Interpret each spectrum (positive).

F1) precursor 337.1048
55.0551 ... 5 (C4H7+)
59.0613 ... 12
71.0499 ... 7 (C4H7O+)
83.0500 ... 34 (C5H7O+)
88.1129 ... 7
97.0055 ... 16 (C3H6KO+)
101.0604 ... 6 (C5H9O2+)
103.0761 ... 5 (C5H11O2+)
113.0005 ... 16 (C3H6KO2+)
117.0104 ... 2
119.0708 ... 5 (C5H11O3+)
127.0161 ... 12 (C4H8KO2+)
144.0815 ... 5
158.0012 ... 2
165.0315 ... 16 (C7H10KO2+ (loss of C8H12O4))
190.0274 ... 5
195.0422 ... 77 (C8H12KO3+ (loss of C7H10O3))
197.0578 ... 12 (C8H14KO3+ (loss of C7H8O3))
201.0668 ... 4
213.0527 ... 12 (C8H14KO4+ (loss of C7H8O2))
215.0680 ... 14 (C8H16KO4+ (loss of C7H6O2))
216.0662 ... 12
259.0138 ... 5
277.0252 ... 8
291.0394 ... 6
293.0551 ... 12
321.0505 ... 60
337.1053 ... 100 (precursor)
What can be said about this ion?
Likely formula C15H22O6 ([M+K]+, ion C15H22KO6+). This ion alone may not settle the call. Estimated probability 0.82. Retention 1.7 min.

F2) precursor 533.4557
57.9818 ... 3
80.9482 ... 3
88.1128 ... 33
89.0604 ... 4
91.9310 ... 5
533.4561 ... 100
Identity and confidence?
Ion formula C32H62NaO4+; adduct and structure open. This ion alone may not settle the call. Retention 1.5 min.

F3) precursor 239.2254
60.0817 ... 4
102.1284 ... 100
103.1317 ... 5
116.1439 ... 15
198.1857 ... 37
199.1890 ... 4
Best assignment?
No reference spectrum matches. Formula: undetermined. Low-mass fragments fit 116.1439 C7H18N+, 102.1284 C6H16N+. Retention 1.5 min.

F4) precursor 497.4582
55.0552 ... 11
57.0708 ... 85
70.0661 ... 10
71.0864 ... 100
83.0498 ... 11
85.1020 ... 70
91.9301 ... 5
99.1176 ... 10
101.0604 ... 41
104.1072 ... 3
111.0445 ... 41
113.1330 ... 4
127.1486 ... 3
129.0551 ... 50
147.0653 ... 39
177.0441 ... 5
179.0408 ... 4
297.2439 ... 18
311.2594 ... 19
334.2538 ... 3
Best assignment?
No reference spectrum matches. Formula: undetermined. Low-mass fragments fit 99.1176 C7H15+, 85.1020 C6H13+, 71.0864 C5H11+, 70.0661 C4H8N+, 57.0708 C4H9+, 55.0552 C4H7+. Retention 1.6 min.

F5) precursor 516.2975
58.0661 ... 5 (C3H8N+)
69.0708 ... 5 (C5H9+)
74.0609 ... 13 (C3H8NO+)
102.0921 ... 7 (C5H12NO+)
116.0711 ... 41 (C5H10NO2+)
151.0757 ... 18 (C9H11O2+ (piece *Cc1ccc(OC)c(OC)c1))
165.0913 ... 10 (C10H13O2+)
189.0914 ... 17 (C12H13O2+)
202.1442 ... 100 (C10H20NO3+)
203.1476 ... 6
327.1597 ... 6 (C20H23O4+ (loss of C9H19NO3))
370.2013 ... 10
412.2118 ... 6 (C24H30NO5+ (loss of C5H12O2))
516.2968 ... 85 (precursor)
What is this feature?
Likely COc1ccc(CC2c3cc(OC)c(OC)cc3CC[N+]2(C)CCC(=O)OCCCCCO)cc1OC (C29H42NO7, [M]+). Class: Isoquinolines and derivatives. Estimated probability 0.76. Retention 1.6 min.
Candidates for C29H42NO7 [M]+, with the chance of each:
  COc1ccc(CC2c3cc(OC)c(OC)cc3CC[N+]2(C)CCC(=O)OCCCCCO)cc1OC (0.76)
  not listed (0.24)

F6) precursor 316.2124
59.0613 ... 36
62.0610 ... 6 (C2H8NO+)
69.0344 ... 11 (C4H5O+)
81.0707 ... 11 (C6H9+)
83.0499 ... 5 (C5H7O+)
84.0816 ... 5 (C5H10N+)
85.0292 ... 8 (C4H5O2+)
88.1129 ... 9 (C5H14N+)
99.0449 ... 3
100.0764 ... 5 (C5H10NO+)
102.0920 ... 100 (C5H12NO+)
102.1284 ... 3
103.0954 ... 5
107.0861 ... 9 (C8H11+)
111.0445 ... 6 (C6H7O2+)
113.0600 ... 3
115.0395 ... 6 (C5H7O3+)
123.1173 ... 23 (C9H15+ (loss of C7H15NO5))
128.1073 ... 5 (C7H14NO+ (loss of C9H16O4))
129.0551 ... 9 (C6H9O3+ (loss of C10H21NO2))
131.0860 ... 6 (C10H11+ (loss of C6H19NO5))
135.0808 ... 20 (C9H11O+ (loss of C7H19NO4))
147.0651 ... 4 (C6H11O4+ (loss of C10H19NO))
159.0809 ... 12 (C11H11O+ (loss of C5H19NO4))
165.0762 ... 9 (C6H13O5+ (loss of C10H17N))
198.1491 ... 4
227.1183 ... 6
255.1131 ... 5
257.0580 ... 5
316.2157 ... 54 (precursor)
Best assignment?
Best ion formula, uncertain: C16H30NO5+. A better scan would help confirm this. Estimated probability 0.71. Retention 1.8 min.

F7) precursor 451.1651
55.0552 ... 5 (C4H7+)
57.0707 ... 14 (C4H9+)
59.0613 ... 19
71.0502 ... 3
82.9900 ... 13 (H4O3P+)
83.0500 ... 48 (C5H7O+)
88.1126 ... 10
89.0601 ... 4
99.0447 ... 4 (C5H7O2+)
101.0604 ... 4
102.1284 ... 14
117.0107 ... 38
130.1599 ... 15
135.0210 ... 13 (C4H8O3P+)
147.0211 ... 6 (C5H8O3P+)
147.1173 ... 3
165.0315 ... 53 (C5H10O4P+)
166.0349 ... 4
175.0158 ... 77 (C6H8O4P+)
181.0268 ... 5 (C5H10O5P+)
227.0468 ... 11 (C10H12O4P+)
231.0783 ... 14 (C10H16O4P+)
275.0670 ... 19
313.1218 ... 8 (C15H22O5P+ (loss of C4H11O3P))
317.1970 ... 4
321.0288 ... 4 (C11H15O7P2+ (loss of C8H18O))
331.1311 ... 82
332.1348 ... 3
339.0405 ... 14 (C11H17O8P2+ (loss of C8H16))
377.0925 ... 31 (C15H23O7P2+ (loss of C4H10O))
387.1912 ... 8
393.2102 ... 3
395.1025 ... 100 (C15H25O8P2+ (loss of C4H8))
396.1054 ... 13
433.1558 ... 6 (C19H31O7P2+ (loss of H2O))
451.1641 ... 36 (precursor)
Identity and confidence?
Best ion formula, uncertain: C19H33O8P2+. Estimated probability 0.61. Retention 1.7 min.

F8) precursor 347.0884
88.1128 ... 6
222.0553 ... 80 (C14H8NO2+ (loss of C2H7NO5))
223.0592 ... 10
251.0581 ... 100 (C12H11O6+ (loss of C4H4N2O))
252.0614 ... 13
297.0517 ... 6 (C15H9N2O5+ (loss of CH6O2))
315.0617 ... 10 (C15H11N2O6+ (loss of CH4O))
347.0880 ... 44 (precursor)
What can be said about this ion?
[M+H]+ of C16H14N2O7; a weak lead is COC(=O)c1c(C)nc(CO)c(C(=O)O)c1-c1ccccc1[N+](=O)[O-] or something close to it. Estimated probability 0.52. Retention 1.6 min.
Candidates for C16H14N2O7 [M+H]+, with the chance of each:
  COC(=O)c1c(C)nc(CO)c(C(=O)O)c1-c1ccccc1[N+](=O)[O-] (0.35)
  COC(=O)c1c(C)nc(CO)c(C(=O)O)c1-c1cccc([N+](=O)[O-])c1 (in silico) (0.04)
  not listed (0.61)

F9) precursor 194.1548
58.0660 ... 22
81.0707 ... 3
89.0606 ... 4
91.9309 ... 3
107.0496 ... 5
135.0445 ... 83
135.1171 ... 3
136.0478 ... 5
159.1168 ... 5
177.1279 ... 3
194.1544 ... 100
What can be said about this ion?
Likely formula C12H19NO ([M+H]+, ion C12H20NO+). Retention 1.5 min.

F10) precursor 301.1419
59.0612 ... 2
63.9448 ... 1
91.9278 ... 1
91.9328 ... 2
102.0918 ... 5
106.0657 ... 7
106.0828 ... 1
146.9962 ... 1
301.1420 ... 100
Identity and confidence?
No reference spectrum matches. Formula: undetermined. Low-mass fragments fit 106.0657 C7H8N+, 59.0612 C2H7N2+. Retention 1.4 min.

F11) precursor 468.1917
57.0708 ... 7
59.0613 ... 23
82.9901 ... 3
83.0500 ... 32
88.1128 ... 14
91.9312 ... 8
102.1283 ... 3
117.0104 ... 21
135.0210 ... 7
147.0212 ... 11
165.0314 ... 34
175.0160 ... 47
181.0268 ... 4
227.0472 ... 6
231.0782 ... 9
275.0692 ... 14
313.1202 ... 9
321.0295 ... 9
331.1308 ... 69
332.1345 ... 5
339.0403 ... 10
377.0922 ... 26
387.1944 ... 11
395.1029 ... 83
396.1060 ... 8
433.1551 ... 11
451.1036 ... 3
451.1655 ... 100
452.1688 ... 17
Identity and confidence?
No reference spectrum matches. Candidate ion formulas, none certain: C23H27ClN7O2+ (93% of fragment height). Mass differences fit NH3 to 451.1655, H2O + NH3 to 433.1551. Low-mass fragments fit 88.1128 C5H14N+, 59.0613 C2H7N2+, 57.0708 C4H9+. Retention 1.8 min.

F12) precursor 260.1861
62.0610 ... 8 (C2H8NO+ (loss of C11H18O3))
81.0707 ... 10 (C6H9+ (loss of C7H17NO4))
82.9901 ... 4
83.0499 ... 4
84.0816 ... 6 (C5H10N+ (loss of C8H16O4))
85.0292 ... 12 (C4H5O2+ (loss of C9H21NO2))
98.9760 ... 8
102.0920 ... 100 (C5H12NO+ (loss of C8H14O3))
103.0953 ... 3
116.9864 ... 5
117.0105 ... 6
120.0661 ... 4 (C4H10NO3+ (loss of C9H16O))
123.1173 ... 27 (C9H15+ (loss of C4H11NO4))
128.1075 ... 4 (C7H14NO+ (loss of C6H12O3))
158.0601 ... 3
160.0971 ... 14 (C7H14NO3+ (loss of C6H12O))
165.0314 ... 7
183.0421 ... 14
229.0029 ... 10
260.1860 ... 80 (precursor)
Best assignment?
Best ion formula, uncertain: C13H26NO4+. Estimated probability 0.53. Retention 1.8 min.

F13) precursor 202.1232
58.0661 ... 12 (C3H8N+ (loss of C10H8O))
74.0609 ... 21 (C3H8NO+ (loss of C10H8))
98.0971 ... 100 (C6H12N+ (loss of C7H4O))
99.1004 ... 4
102.0920 ... 4 (C5H12NO+ (loss of C8H4))
112.0763 ... 4
123.1173 ... 4
170.1543 ... 25
171.0555 ... 5
174.0917 ... 40 (C11H12NO+ (loss of C2H4))
175.0952 ... 3
202.1230 ... 94 (precursor)
What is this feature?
Best ion formula, uncertain: C13H16NO+. A better scan would help confirm this. Estimated probability 0.80. Retention 1.9 min.
Candidates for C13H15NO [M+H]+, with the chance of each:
  6-ethoxy-2,4-dimethylquinoline, CCOc1ccc2nc(C)cc(C)c2c1 (0.24)
  not listed (0.76)

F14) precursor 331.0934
181.0768 ... 1
183.0917 ... 1
198.0919 ... 3 (C13H12NO+ (loss of C3H3NO5))
209.0686 ... 1
210.0781 ... 1
211.0862 ... 1
226.0872 ... 6 (C14H12NO2+ (loss of C2H3NO4))
237.0661 ... 2 (C14H9N2O2+ (loss of C2H6O4))
238.0731 ... 1 (C11H12NO5+ (loss of C5H3NO))
242.0816 ... 3 (C14H12NO3+ (loss of C2H3NO3))
253.0736 ... 4 (C12H13O6+ (loss of C4H2N2))
254.0816 ... 10 (C15H12NO3+ (loss of CH3NO3))
255.0802 ... 2
256.0975 ... 3 (C15H14NO3+ (loss of CHNO3))
268.0971 ... 5
269.0971 ... 1
270.0765 ... 30 (C15H12NO4+ (loss of CH3NO2))
271.0798 ... 4
284.0915 ... 1
331.0930 ... 100 (precursor)
What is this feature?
Likely COC(=O)c1c(C)nc(C)c(C(=O)O)c1-c1ccccc1[N+](=O)[O-] (C16H14N2O6, [M+H]+). Estimated probability 0.73. Retention 1.6 min.
Candidates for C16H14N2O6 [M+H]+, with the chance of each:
  COC(=O)c1c(C)nc(C)c(C(=O)O)c1-c1ccccc1[N+](=O)[O-] (0.73)
  not listed (0.27)

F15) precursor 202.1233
173.0837 ... 1
174.0916 ... 44 (C11H12NO+ (loss of C2H4))
175.0950 ... 4
202.1229 ... 100 (precursor)
Which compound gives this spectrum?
Tentatively 6-ethoxy-2,4-dimethylquinoline, CCOc1ccc2nc(C)cc(C)c2c1 (C13H15NO, [M+H]+). Estimated probability 0.66. Retention 1.4 min.
Candidates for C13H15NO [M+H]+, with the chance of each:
  6-ethoxy-2,4-dimethylquinoline, CCOc1ccc2nc(C)cc(C)c2c1 (0.66)
  not listed (0.34)

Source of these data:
Organism or sample type: Homo sapiens
Acquired on: Q-Exactive
Preparation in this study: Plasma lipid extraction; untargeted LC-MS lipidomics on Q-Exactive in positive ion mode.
Method: positive mode LC-MS, Q-Exactive
Material: plasma
Clinical group: early-stage lung cancer
Study: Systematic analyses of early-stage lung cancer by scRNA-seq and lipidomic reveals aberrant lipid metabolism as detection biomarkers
